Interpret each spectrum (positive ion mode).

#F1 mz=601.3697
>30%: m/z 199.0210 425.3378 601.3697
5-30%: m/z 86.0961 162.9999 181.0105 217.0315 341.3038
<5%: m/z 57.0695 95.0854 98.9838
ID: C33H54NaO8+; most likely C33H54O8 as [M+Na]+. No structure assigned. Confidence 0.88. It comes off at 3.0 min.
Ranked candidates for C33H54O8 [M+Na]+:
- CC(C)CC(=O)CC(C)C1CCC2C3CCC4CC(OC5OC(C(=O)O)C(O)C(O)C5O)CCC4(C)C3CCC12C: 15%
- something else: 85%
Peak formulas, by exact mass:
- 57.0695 C4H9+
- 95.0854 C7H11+
- 162.9999 C6H4NaO4+
- 181.0105 C6H6NaO5+
- 199.0210 C6H8NaO6+
- 217.0315 C6H10NaO7+
- 341.3038 C21H41O3+
- 425.3378 C27H46NaO2+
- 601.3697 C33H54NaO8+ (precursor)

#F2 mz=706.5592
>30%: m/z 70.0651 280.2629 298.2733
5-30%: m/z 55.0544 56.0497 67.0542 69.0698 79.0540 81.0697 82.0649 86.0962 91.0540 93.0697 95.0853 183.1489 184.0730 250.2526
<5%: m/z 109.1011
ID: Tentative formulas, best first: C42H76NO7+, score 0.88. Top candidate: [M+H]+ of C42H75NO7. Assuming C42H76NO7+: peaks explained: 298.2733 C18H36NO2+, 280.2629 C18H34NO+, 250.2526 C17H32N+, 109.1011 C8H13+, 95.0853 C7H11+, 93.0697 C7H9+, 91.0540 C7H7+, 86.0962 C5H12N+, 82.0649 C5H8N+, 81.0697 C6H9+, 79.0540 C6H7+, 70.0651 C4H8N+, 69.0698 C5H9+, 67.0542 C5H7+, 56.0497 C3H6N+, 55.0544 C4H7+. It comes off at 2.8 min.

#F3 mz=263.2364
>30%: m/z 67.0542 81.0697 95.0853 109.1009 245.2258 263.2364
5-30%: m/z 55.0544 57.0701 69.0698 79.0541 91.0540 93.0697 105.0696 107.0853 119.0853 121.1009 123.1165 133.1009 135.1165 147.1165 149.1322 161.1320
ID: The ion is C18H31O+. Class: Fatty Acyls. Confidence 1.00. It comes off at 3.0 min.
Peak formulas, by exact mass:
- 55.0544 C4H7+
- 57.0701 C4H9+
- 67.0542 C5H7+
- 69.0698 C5H9+
- 79.0541 C6H7+
- 81.0697 C6H9+
- 91.0540 C7H7+
- 93.0697 C7H9+
- 95.0853 C7H11+
- 105.0696 C8H9+
- 107.0853 C8H11+
- 109.1009 C8H13+
- 119.0853 C9H11+
- 121.1009 C9H13+
- 123.1165 C9H15+
- 133.1009 C10H13+
- 135.1165 C10H15+
- 147.1165 C11H15+
- 149.1322 C11H17+
- 161.1320 C12H17+
- 245.2258 C18H29+ loss of H2O
- 263.2364 C18H31O+ (precursor)

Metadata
Species: Mus musculus
Instrument: Q Exactive
Preparation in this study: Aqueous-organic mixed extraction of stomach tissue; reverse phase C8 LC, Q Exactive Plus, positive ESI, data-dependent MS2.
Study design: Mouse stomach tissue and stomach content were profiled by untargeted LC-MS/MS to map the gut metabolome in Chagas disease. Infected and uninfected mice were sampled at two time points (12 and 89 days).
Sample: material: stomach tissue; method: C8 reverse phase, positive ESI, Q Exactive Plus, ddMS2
Study: Mice GIMap Stomach Positive
